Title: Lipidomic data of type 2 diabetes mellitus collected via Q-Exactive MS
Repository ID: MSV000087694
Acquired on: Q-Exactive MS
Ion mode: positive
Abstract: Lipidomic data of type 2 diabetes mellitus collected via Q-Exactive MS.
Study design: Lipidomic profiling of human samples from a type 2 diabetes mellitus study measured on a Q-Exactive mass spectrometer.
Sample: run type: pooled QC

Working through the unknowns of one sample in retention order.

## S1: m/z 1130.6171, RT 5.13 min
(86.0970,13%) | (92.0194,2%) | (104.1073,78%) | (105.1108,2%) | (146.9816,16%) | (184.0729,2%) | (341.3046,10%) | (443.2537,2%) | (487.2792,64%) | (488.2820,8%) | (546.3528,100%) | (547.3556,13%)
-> By mass alone: 104.1073 C5H14NO+, 86.0970 C5H12N+.

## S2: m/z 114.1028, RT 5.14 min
(55.0188,5%) | (55.0551,2%) | (56.0504,5%) (C3H6N+) | (57.0708,1%) | (58.0660,16%) (C3H8N+) | (68.0500,4%) (C4H6N+) | (70.0659,6%) (C4H8N+) | (71.0611,100%) (C3H7N2+) | (72.0452,5%) | (72.0815,4%) (C4H10N+) | (73.0290,1%) | (79.0549,2%) | (86.0718,1%) | (88.9373,11%) | (96.0812,17%) | (97.0844,1%) | (114.1028,64%) (C5H12N3+ (precursor))
-> Ion C5H12N3+, likely [M+H]+ of C5H11N3; structure open. (p = 0.73)

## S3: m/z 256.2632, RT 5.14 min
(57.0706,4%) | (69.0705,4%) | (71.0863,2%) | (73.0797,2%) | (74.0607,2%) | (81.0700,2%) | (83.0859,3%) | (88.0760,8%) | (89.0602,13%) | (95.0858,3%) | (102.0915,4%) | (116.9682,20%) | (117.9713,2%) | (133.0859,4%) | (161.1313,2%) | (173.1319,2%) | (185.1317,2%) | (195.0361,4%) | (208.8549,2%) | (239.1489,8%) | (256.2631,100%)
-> The ion is C16H34NO+. This scan alone may not settle the call.

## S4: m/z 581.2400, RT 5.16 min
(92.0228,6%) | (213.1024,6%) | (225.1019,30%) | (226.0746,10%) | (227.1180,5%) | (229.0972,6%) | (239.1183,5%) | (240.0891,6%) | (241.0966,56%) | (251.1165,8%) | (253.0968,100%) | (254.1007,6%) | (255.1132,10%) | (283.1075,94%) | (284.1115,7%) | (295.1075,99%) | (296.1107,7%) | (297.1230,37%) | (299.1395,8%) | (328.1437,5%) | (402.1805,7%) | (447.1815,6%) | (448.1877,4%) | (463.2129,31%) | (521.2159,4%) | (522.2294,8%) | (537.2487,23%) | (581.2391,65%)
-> Tentative composition C33H33N4O6+.

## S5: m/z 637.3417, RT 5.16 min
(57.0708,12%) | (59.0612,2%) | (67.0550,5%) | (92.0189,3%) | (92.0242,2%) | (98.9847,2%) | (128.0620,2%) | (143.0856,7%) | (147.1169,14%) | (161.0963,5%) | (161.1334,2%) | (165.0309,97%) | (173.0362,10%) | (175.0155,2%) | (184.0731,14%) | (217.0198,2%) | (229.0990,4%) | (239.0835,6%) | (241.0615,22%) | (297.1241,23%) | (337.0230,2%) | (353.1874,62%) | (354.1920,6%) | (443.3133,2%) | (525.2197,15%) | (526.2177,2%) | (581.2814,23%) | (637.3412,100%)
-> Precursor loses C4H8 to 581.2814. By mass alone: 147.1169 C11H15+, 143.0856 C11H11+.

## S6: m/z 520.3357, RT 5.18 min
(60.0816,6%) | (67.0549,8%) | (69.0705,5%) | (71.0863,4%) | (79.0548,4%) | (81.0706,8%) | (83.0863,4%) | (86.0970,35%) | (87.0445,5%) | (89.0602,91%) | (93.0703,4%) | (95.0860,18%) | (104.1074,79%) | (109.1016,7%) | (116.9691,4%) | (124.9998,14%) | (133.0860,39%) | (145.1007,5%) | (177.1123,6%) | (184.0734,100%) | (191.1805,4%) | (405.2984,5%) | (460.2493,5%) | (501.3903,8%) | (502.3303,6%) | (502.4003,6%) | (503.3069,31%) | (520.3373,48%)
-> By mass alone: 133.0860 C6H13O3+, 109.1016 C8H13+, 104.1074 C5H14NO+, 95.0860 C7H11+, 89.0602 C4H9O2+, 87.0445 C4H7O2+, 86.0970 C5H12N+, 81.0706 C6H9+, 69.0705 C5H9+, 67.0549 C5H7+. Ranked ion formulas (unconfirmed): C26H47N3NaO6+ (score 0.39, explains 79%).

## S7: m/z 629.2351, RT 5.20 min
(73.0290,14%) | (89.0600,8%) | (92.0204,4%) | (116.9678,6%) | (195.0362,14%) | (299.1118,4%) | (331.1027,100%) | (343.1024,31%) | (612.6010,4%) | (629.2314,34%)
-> By mass alone: 89.0600 C4H9O2+, 73.0290 C3H5O2+.

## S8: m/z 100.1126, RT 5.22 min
(55.0551,21%) (C4H7+) | (56.0503,2%) | (57.0343,2%) | (59.0500,100%) | (60.0452,4%) | (60.0532,1%) | (82.0658,2%) | (83.0861,97%) (C6H11+) | (84.0895,3%) | (92.0198,1%) | (100.1125,28%) (C6H14N+ (precursor))
-> The ion is C6H14N+. (p = 0.97)
